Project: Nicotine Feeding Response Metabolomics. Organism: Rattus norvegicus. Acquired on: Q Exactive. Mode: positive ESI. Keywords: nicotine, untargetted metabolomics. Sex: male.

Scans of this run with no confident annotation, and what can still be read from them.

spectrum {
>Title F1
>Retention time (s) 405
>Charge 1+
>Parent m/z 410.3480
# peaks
394.326|69
393.322|256 (C21H45O6+ (NH3 lost))
293.255|59
243.047|59
239.149|121 (C10H23O6+ (C11H25N lost))
216.923|90
177.113|60
133.086|309
90.977|128
89.060|1000
85.101|239 (C6H13+)
80.948|296
71.086|263 (C5H11+)
57.070|179 (C4H9+)
}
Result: Tentatively 2-[2-[2-[2-(2-undecoxyethoxy)ethoxy]ethoxy]ethoxy]ethanol, CCCCCCCCCCCOCCOCCOCCOCCOCCO or a related isomer (C21H44O6, [M+NH4]+). Likely class: Organooxygen compounds. Estimated probability 0.51.
Structure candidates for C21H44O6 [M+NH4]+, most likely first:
2-[2-[2-[2-(2-undecoxyethoxy)ethoxy]ethoxy]ethoxy]ethanol, CCCCCCCCCCCOCCOCCOCCOCCOCCO 0.51
something else 0.49

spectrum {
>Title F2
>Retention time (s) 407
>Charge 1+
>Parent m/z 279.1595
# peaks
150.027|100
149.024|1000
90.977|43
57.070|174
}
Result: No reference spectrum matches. Candidate ion formulas, none certain: C16H23O4+ 0.67. Top candidate: [M+H]+ of C16H22O4. Under C16H23O4+: peaks explained: 149.024 C8H5O3+, 57.070 C4H9+.

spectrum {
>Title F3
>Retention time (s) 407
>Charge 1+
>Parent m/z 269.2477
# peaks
191.180|204 (C14H23+ (C3H10O2 lost))
177.164|197
163.148|226
137.133|317 (C10H17+ (C7H16O2 lost))
127.112|263 (C8H15O+ (C9H18O lost))
123.117|758 (C9H15+ (C8H18O2 lost))
121.102|217 (C9H13+ (C8H20O2 lost))
111.117|237 (C8H15+ (C9H18O2 lost))
109.101|1000 (C8H13+ (C9H20O2 lost))
107.086|224 (C8H11+ (C9H22O2 lost))
97.101|227 (C7H13+ (C10H20O2 lost))
95.086|262 (C7H11+ (C10H22O2 lost))
83.086|525 (C6H11+ (C11H22O2 lost))
69.070|769 (C5H9+)
}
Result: C17H33O2+; most likely C17H32O2 as [M+H]+. No structure assigned. Estimated probability 0.85.
Structure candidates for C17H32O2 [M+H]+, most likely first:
CC(O)CC1C(C)(O)CCC2C(C)(C)CCCC21C 0.16
something else 0.84

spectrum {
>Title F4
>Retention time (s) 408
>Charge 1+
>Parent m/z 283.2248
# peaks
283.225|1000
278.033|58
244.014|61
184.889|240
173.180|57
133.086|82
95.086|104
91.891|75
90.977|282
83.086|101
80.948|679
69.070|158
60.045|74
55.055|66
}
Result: Reads as inorganic or metal-containing ion. A better scan would help confirm this. Estimated probability 0.78.

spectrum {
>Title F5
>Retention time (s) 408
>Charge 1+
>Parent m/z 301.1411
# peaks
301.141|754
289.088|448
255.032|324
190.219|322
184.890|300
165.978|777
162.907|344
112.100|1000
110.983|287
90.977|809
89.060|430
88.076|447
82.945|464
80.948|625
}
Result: The ion is C16H22NaO4+. This ion alone may not settle the call.

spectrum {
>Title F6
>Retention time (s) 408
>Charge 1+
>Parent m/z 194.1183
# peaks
194.118|1000 (precursor)
176.071|32
172.978|59
149.962|75
149.060|33 (C9H9O2+ (C2H7N lost))
136.121|75
136.048|46
135.117|506 (C10H15+ (CHNO2 lost))
135.044|505 (C8H7O2+ (C3H9N lost))
113.964|66
107.086|55 (C8H11+ (C3H5NO2 lost))
93.070|73 (C7H9+ (C4H7NO2 lost))
89.060|173
58.066|146 (C3H8N+ (C8H8O2 lost))
}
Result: Tentative composition C11H16NO2+. Estimated probability 0.80.
Structure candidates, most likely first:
(3-carboxyphenyl)methyl-trimethylazanium, C[N+](C)(C)Cc1cccc(C(=O)O)c1 as [M]+ 0.30
(4-carboxyphenyl)methyl-trimethylazanium, C[N+](C)(C)Cc1ccc(C(=O)O)cc1 as [M]+ 0.17
1,3-Benzodioxolylbutanamine, CCC(N)Cc1ccc2c(c1)OCO2 as [M+H]+ 0.07
something else 0.46

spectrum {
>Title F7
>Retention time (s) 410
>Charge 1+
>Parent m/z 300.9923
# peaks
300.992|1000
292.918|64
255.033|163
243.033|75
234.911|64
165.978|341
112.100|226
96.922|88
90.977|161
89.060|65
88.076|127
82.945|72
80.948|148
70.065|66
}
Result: Tentative composition C14H9N2S3+. A better scan would help confirm this.

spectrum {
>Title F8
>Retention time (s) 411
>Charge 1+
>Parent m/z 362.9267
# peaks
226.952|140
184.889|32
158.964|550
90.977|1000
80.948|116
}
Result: Reads as inorganic or metal-containing ion. Estimated probability 0.80.
